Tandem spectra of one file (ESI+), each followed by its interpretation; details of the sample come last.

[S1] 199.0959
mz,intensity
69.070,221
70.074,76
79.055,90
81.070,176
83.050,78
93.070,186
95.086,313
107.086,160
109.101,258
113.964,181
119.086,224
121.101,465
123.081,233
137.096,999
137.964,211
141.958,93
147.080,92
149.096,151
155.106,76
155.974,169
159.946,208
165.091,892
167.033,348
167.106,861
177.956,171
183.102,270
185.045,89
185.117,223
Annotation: Likely formula C10H14O4 ([M+H]+, ion C10H15O4+). Retention 7.2 min.

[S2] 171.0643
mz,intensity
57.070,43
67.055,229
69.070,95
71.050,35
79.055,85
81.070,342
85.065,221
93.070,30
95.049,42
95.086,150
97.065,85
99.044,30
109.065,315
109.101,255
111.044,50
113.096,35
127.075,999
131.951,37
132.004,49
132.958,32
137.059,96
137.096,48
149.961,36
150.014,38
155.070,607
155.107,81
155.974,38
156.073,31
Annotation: Likely formula C8H10O4 ([M+H]+, ion C8H11O4+). (p = 0.85). Retention 4.9 min.
Peak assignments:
  m/z 57.070 C4H9+
  m/z 67.055 C5H7+
  m/z 69.070 C5H9+
  m/z 79.055 C6H7+ (loss of C2H4O4)
  m/z 81.070 C6H9+ (loss of C2H2O4)
  m/z 85.065 C5H9O+ (loss of C3H2O3)
  m/z 95.049 C6H7O+ (loss of C2H4O3)
  m/z 97.065 C6H9O+ (loss of C2H2O3)
  m/z 109.065 C7H9O+ (loss of CH2O3)
  m/z 111.044 C6H7O2+ (loss of C2H4O2)
  m/z 127.075 C7H11O2+ (loss of CO2)
Candidates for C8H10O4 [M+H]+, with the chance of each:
  3,4-dihydroxyphenylglycol, OCC(O)c1ccc(O)c(O)c1 (17%)
  2,3-dioxaspiro[4.5]decane-1,4-dione, O=C1OOC(=O)C12CCCCC2 (5%)
  none of these (78%)

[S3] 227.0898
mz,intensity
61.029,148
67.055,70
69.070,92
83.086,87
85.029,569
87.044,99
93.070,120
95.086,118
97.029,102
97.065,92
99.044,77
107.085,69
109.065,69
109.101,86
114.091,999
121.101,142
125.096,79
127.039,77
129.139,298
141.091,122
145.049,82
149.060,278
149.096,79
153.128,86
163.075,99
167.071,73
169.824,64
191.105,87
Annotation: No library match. Formula: undetermined. Precursor loses C3H2O3 to 141.091. Small ions: 167.071 C9H11O3+, 149.096 C10H13O+, 141.091 C8H13O2+, 125.096 C8H13O+, 121.101 C9H13+, 109.101 C8H13+, 109.065 C7H9O+, 107.085 C8H11+, 99.044 C5H7O2+, 97.065 C6H9O+, 97.029 C5H5O2+, 95.086 C7H11+, 93.070 C7H9+, 87.044 C4H7O2+, 85.029 C4H5O2+, 83.086 C6H11+, 69.070 C5H9+, 61.029 C2H5O2+. Retention 3.2 min.

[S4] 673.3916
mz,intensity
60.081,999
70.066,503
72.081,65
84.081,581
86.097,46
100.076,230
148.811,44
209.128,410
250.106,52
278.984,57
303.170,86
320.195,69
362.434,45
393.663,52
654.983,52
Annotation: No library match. Formula: undetermined. Small ions: 100.076 C5H10NO+, 84.081 C5H10N+, 70.066 C4H8N+. Retention 7.2 min.

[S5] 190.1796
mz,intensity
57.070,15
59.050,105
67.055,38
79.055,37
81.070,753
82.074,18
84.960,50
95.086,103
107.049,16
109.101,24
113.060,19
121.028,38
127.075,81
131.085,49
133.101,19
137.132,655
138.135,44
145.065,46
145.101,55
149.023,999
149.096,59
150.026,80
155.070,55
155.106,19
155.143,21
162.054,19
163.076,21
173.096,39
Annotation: Likely formula C10H20O2 ([M+NH4]+, ion C10H24NO2+). (p = 0.95). Retention 7.6 min.
Peak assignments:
  m/z 59.050 C3H7O+
  m/z 81.070 C6H9+
  m/z 95.086 C7H11+ (loss of C3H13NO2)
  m/z 137.132 C10H17+ (loss of 2 H2O + NH3)
Candidates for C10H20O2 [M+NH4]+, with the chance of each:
  Terpin, CC1(O)CCC(C(C)(C)O)CC1 (47%)
  P-Menthane-3,8-diol, CC1CCC(C(C)(C)O)C(O)C1 (18%)
  hydroxymenthol, CC(C)C1CC(O)C(C)CC1O (8%)
  2-(2-hydroxypropan-2-yl)-1-methylcyclohexan-1-ol, CC(C)(O)C1CCCCC1(C)O (6%)
  none of these (21%)

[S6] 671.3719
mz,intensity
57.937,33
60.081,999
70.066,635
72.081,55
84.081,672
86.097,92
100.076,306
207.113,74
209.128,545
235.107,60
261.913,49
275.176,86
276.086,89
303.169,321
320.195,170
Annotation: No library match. Formula: undetermined. Small ions: 100.076 C5H10NO+, 86.097 C5H12N+, 84.081 C5H10N+, 72.081 C4H10N+, 70.066 C4H8N+. Retention 7.2 min.

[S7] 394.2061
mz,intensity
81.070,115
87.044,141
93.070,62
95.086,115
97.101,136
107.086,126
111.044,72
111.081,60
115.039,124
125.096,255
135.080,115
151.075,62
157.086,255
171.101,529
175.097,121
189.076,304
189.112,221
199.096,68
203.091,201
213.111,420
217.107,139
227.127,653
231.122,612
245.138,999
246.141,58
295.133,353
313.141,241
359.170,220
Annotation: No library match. Ranked ion formulas (unconfirmed): C17H32NO9+ (84% of fragment height). Top candidate: [M+NH4]+ of C17H28O9. Under C17H32NO9+: peaks explained: 359.170 C17H27O8+, 245.138 C12H21O5+, 231.122 C11H19O5+, 227.127 C12H19O4+, 217.107 C10H17O5+, 203.091 C9H15O5+, 199.096 C10H15O4+, 189.112 C9H17O4+, 189.076 C8H13O5+, 175.097 C8H15O4+, 171.101 C9H15O3+, 157.086 C8H13O3+, 151.075 C9H11O2+, 135.080 C9H11O+, 125.096 C8H13O+, 115.039 C5H7O3+, 111.081 C7H11O+, 111.044 C6H7O2+, 107.086 C8H11+, 97.101 C7H13+, 95.086 C7H11+, 93.070 C7H9+, 87.044 C4H7O2+, 81.070 C6H9+. Precursor loses H2O + NH3 to 359.170. Retention 8.1 min.

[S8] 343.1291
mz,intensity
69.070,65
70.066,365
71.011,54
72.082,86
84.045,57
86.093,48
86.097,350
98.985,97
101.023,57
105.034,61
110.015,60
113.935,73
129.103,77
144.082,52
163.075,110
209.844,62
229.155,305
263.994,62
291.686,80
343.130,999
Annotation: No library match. Formula: undetermined. Small ions: 129.103 C6H13N2O+, 101.023 C4H5O3+, 86.097 C5H12N+, 84.045 C4H6NO+, 70.066 C4H8N+, 69.070 C5H9+. Retention 7.2 min.

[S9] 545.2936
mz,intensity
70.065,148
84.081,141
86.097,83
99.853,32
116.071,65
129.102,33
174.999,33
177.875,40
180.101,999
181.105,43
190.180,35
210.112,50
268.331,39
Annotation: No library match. Formula: undetermined. Small ions: 116.071 C5H10NO2+, 86.097 C5H12N+, 84.081 C5H10N+, 70.065 C4H8N+. Retention 7.2 min.

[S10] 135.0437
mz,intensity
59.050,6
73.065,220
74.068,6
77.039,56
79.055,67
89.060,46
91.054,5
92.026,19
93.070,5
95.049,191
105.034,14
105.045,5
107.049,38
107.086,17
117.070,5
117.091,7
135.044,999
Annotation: Ion formula C8H7O2+; adduct and structure open. (p = 1.00). Retention 7.9 min.
Peak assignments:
  m/z 77.039 C6H5+ (loss of C2H2O2)
  m/z 79.055 C6H7+ (loss of C2O2)
  m/z 105.034 C7H5O+ (loss of CH2O)
  m/z 107.049 C7H7O+ (loss of CO)
  m/z 135.044 C8H7O2+ precursor

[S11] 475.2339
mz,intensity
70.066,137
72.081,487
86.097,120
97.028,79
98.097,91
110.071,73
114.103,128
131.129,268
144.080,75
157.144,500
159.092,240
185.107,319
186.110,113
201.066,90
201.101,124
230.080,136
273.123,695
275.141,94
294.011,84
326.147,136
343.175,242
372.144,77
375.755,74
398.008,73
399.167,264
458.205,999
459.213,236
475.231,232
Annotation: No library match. Ranked ion formulas (unconfirmed): C27H31N4O4+ (79% of fragment height). Small ions: 159.092 C10H11N2+, 157.144 C7H17N4+, 144.080 C10H10N+, 131.129 C5H15N4+, 114.103 C5H12N3+, 110.071 C5H8N3+, 98.097 C6H12N+, 97.028 C5H5O2+, 86.097 C5H12N+, 70.066 C4H8N+. Retention 7.5 min.

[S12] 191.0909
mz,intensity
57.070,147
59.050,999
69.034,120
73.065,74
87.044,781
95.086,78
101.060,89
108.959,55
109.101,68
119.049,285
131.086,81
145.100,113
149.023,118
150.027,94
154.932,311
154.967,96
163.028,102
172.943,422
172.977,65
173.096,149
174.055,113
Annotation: Likely formula C8H14O5 ([M+H]+, ion C8H15O5+). (p = 0.84). Retention 6.0 min.
Peak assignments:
  m/z 57.070 C4H9+
  m/z 59.050 C3H7O+
  m/z 69.034 C4H5O+
  m/z 73.065 C4H9O+
  m/z 87.044 C4H7O2+
  m/z 95.086 C7H11+ (loss of CH4O5)
  m/z 101.060 C5H9O2+ (loss of C3H6O3)
  m/z 119.049 C8H7O+ (loss of H8O4)

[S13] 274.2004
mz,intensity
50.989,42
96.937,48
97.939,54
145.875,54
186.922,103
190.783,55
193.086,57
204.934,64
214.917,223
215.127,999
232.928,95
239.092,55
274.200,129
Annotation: Ion formula probably C14H28NO4+. (p = 0.79). Retention 6.7 min.
Peak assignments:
  m/z 215.127 C11H19O4+ (loss of C3H9N)
  m/z 274.200 C14H28NO4+ precursor

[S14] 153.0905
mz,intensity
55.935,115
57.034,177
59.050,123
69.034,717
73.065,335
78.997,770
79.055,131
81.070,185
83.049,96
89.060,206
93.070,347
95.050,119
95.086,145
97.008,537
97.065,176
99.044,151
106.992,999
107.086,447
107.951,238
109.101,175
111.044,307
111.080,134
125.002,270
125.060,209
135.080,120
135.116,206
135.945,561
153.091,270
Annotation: Ion formula C9H13O2+; adduct and structure open. (p = 0.99). Retention 5.8 min.
Peak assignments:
  m/z 57.034 C3H5O+ (loss of C6H8O)
  m/z 59.050 C3H7O+ (loss of C6H6O)
  m/z 69.034 C4H5O+ (loss of C5H8O)
  m/z 73.065 C4H9O+ (loss of C5H4O)
  m/z 79.055 C6H7+ (loss of C3H6O2)
  m/z 81.070 C6H9+ (loss of C3H4O2)
  m/z 83.049 C5H7O+ (loss of C4H6O)
  m/z 93.070 C7H9+ (loss of C2H4O2)
  m/z 95.050 C6H7O+ (loss of C3H6O)
  m/z 95.086 C7H11+ (loss of C2H2O2)
  m/z 97.065 C6H9O+ (loss of C3H4O)
  m/z 99.044 C5H7O2+ (loss of C4H6)
  m/z 107.086 C8H11+ (loss of CH2O2)
  m/z 109.101 C8H13+ (loss of CO2)
  m/z 111.044 C6H7O2+ (loss of C3H6)
  m/z 111.080 C7H11O+ (loss of C2H2O)
  m/z 125.060 C7H9O2+ (loss of C2H4)
  m/z 135.080 C9H11O+ (loss of H2O)
  m/z 153.091 C9H13O2+ precursor

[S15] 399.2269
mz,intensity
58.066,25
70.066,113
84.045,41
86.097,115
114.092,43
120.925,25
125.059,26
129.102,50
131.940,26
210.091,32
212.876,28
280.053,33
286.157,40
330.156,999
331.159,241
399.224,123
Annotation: Ion formula probably C23H31N2O4+. Retention 7.4 min.

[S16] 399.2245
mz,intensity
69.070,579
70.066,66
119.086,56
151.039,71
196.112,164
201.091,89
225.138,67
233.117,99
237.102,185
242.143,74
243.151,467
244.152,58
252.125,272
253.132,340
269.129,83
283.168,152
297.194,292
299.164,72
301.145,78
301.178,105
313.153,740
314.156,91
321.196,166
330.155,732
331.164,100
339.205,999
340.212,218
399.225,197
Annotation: Ion formula probably C23H31N2O4+. A better scan would help confirm this. Retention 7.7 min.

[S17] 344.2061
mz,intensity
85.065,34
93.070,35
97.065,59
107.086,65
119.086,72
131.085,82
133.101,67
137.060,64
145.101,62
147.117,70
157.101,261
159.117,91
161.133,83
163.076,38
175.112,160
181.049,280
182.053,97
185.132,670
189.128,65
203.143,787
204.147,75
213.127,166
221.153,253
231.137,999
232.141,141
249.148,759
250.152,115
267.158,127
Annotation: Likely formula C17H26O6 ([M+NH4]+, ion C17H30NO6+). Class: Prenol lipids. (p = 0.83). Retention 7.7 min.
Peak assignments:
  m/z 97.065 C6H9O+
  m/z 107.086 C8H11+
  m/z 119.086 C9H11+
  m/z 131.085 C10H11+
  m/z 133.101 C10H13+
  m/z 137.060 C8H9O2+
  m/z 145.101 C11H13+
  m/z 147.117 C11H15+
  m/z 157.101 C12H13+
  m/z 159.117 C12H15+
  m/z 161.133 C12H17+
  m/z 175.112 C12H15O+
  m/z 181.049 C9H9O4+
  m/z 185.132 C14H17+
  m/z 189.128 C13H17O+
  m/z 203.143 C14H19O+
  m/z 213.127 C15H17O+
  m/z 221.153 C14H21O2+
  m/z 231.137 C15H19O2+
  m/z 249.148 C15H21O3+ (loss of C2H9NO3)
  m/z 267.158 C15H23O4+ (loss of C2H7NO2)

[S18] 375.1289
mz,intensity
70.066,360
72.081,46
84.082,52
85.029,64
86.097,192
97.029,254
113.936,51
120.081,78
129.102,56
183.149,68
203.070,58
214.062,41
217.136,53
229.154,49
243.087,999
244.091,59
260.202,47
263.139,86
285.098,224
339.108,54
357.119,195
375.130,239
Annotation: Ion formula probably C17H19N4O6+. (p = 0.59). Retention 7.4 min.
Peak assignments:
  m/z 70.066 C4H8N+
  m/z 72.081 C4H10N+
  m/z 85.029 C4H5O2+
  m/z 86.097 C5H12N+
  m/z 97.029 C5H5O2+
  m/z 120.081 C8H10N+
  m/z 129.102 C6H13N2O+
  m/z 203.070 C12H11O3+
  m/z 243.087 C12H11N4O2+
  m/z 263.139 C14H19N2O3+
  m/z 285.098 C14H13N4O3+ (loss of C3H6O3)
  m/z 339.108 C17H15N4O4+ (loss of 2 H2O)
  m/z 357.119 C17H17N4O5+ (loss of H2O)
  m/z 375.130 C17H19N4O6+ precursor
Candidates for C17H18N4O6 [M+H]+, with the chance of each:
  Vitamin B2 aldehyde, Cc1cc2nc3c(=O)[nH]c(=O)nc-3n(CC(O)C(O)C(O)C=O)c2cc1C (27%)
  Cc1cc2nc3c(=O)[nH]c(=O)nc-3n(CC3OC(O)C(O)C3O)c2cc1C (9%)
  none of these (64%)

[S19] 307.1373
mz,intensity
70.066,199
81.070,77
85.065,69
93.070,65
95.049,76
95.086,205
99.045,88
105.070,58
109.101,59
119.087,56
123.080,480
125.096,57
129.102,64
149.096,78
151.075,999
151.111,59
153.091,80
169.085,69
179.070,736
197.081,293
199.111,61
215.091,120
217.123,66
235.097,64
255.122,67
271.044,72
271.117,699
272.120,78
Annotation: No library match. Formula: undetermined. Precursor loses 2 H2O to 271.117. Small ions: 151.111 C10H15O+, 149.096 C10H13O+, 129.102 C6H13N2O+, 125.096 C8H13O+, 123.080 C8H11O+, 109.101 C8H13+, 105.070 C8H9+, 99.045 C5H7O2+, 95.086 C7H11+, 95.049 C6H7O+, 93.070 C7H9+, 85.065 C5H9O+, 81.070 C6H9+, 70.066 C4H8N+. Retention 7.3 min.

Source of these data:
The study covers: Bacteria, Fungi
Mass spectrometer: Q Exactive Plus
This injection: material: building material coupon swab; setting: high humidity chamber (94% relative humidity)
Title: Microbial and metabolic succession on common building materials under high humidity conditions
Keywords: metabolomics, built environment
Repository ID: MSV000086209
